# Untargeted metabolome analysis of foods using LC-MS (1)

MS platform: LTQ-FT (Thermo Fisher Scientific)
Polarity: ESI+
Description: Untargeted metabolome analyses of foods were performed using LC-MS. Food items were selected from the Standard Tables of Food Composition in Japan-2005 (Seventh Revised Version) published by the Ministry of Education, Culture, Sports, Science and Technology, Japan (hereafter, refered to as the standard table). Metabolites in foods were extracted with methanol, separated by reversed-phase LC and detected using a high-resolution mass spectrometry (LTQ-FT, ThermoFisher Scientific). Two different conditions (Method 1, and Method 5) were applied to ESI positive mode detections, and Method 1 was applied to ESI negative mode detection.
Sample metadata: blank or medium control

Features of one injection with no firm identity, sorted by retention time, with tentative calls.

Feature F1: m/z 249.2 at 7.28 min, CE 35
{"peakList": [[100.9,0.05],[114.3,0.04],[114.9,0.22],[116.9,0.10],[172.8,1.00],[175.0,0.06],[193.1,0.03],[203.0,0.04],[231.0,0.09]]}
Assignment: Best ion formula, uncertain: C13H29O4+. This spectrum alone may not be enough to confirm it.

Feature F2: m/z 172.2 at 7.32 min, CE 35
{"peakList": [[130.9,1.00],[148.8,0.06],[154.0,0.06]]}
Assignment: Best ion formula, uncertain: C10H22NO+. This spectrum alone may not be enough to confirm it.

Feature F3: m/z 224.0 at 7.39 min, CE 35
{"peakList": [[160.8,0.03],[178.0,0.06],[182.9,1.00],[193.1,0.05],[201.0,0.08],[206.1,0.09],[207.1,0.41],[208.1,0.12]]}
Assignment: Likely inorganic or metal-containing ion. This scan alone may not settle the call. Confidence 0.71.

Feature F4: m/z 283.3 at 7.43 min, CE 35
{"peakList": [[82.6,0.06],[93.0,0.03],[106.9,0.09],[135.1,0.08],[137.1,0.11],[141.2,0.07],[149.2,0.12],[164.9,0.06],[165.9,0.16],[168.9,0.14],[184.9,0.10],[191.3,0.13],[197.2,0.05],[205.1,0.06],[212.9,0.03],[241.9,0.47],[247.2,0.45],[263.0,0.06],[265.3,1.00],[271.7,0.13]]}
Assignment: Best ion formula, uncertain: C18H35O2+. This spectrum alone may not be enough to confirm it.

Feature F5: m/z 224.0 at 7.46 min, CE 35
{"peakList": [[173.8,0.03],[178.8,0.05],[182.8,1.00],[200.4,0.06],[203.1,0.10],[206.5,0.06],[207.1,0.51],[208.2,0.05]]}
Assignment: Likely inorganic or metal-containing ion. This scan alone may not settle the call. Confidence 0.78. The spectrum may be mixed.

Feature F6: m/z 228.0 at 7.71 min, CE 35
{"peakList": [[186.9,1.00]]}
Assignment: Likely inorganic or metal-containing ion. This scan alone may not settle the call. Confidence 0.75.

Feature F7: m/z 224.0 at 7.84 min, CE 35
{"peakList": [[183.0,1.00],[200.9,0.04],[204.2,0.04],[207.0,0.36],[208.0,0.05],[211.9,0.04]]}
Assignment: Likely inorganic or metal-containing ion. This scan alone may not settle the call. Confidence 0.78. The spectrum may be mixed.

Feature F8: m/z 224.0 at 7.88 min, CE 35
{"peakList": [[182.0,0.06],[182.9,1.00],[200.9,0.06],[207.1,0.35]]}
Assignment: Likely inorganic or metal-containing ion. This scan alone may not settle the call. Confidence 0.78. The spectrum may be mixed.

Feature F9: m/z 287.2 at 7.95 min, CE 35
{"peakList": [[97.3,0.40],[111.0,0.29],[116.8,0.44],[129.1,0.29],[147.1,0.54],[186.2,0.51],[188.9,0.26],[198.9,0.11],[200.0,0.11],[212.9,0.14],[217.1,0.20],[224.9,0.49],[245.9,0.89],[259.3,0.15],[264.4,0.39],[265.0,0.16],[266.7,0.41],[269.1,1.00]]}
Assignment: Best ion formula, uncertain: C16H31O4+. This spectrum alone may not be enough to confirm it.

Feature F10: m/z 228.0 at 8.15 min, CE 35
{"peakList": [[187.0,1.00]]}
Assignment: Likely inorganic or metal-containing ion. This scan alone may not settle the call. Confidence 0.75.

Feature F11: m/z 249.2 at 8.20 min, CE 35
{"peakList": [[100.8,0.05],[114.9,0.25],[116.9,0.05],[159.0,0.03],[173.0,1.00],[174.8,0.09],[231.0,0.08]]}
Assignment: Best ion formula, uncertain: C13H29O4+. This spectrum alone may not be enough to confirm it.

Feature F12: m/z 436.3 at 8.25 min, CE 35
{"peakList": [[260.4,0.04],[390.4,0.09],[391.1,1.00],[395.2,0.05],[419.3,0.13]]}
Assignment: Best ion formula, uncertain: C26H46NO4+. This spectrum alone may not be enough to confirm it.

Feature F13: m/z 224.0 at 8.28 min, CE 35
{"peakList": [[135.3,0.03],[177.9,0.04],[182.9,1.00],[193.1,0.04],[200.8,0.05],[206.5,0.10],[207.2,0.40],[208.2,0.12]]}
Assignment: Likely inorganic or metal-containing ion. This scan alone may not settle the call. Confidence 0.76.

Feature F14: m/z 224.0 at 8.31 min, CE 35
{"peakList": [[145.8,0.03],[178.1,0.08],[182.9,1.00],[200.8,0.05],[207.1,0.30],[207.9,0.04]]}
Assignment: Likely inorganic or metal-containing ion. This scan alone may not settle the call. Confidence 0.77.

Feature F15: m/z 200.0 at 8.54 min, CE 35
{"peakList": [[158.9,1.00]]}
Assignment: Likely inorganic or metal-containing ion. This scan alone may not settle the call. Confidence 0.77.

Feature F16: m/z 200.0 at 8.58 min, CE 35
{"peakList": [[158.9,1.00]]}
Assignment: Likely inorganic or metal-containing ion. This scan alone may not settle the call. Confidence 0.78.

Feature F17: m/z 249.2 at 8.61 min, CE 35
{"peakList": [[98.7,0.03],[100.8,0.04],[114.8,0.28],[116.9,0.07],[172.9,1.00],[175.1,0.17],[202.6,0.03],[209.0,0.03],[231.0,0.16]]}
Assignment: Best ion formula, uncertain: C13H29O4+. This spectrum alone may not be enough to confirm it.

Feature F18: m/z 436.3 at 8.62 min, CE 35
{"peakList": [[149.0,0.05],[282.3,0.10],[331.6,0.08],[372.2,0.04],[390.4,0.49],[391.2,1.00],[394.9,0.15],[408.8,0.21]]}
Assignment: Best ion formula, uncertain: C26H46NO4+. This spectrum alone may not be enough to confirm it.

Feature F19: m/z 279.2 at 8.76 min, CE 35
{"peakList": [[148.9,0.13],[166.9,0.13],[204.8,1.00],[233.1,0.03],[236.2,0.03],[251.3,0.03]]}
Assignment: Best ion formula, uncertain: C16H23O4+. This spectrum alone may not be enough to confirm it.
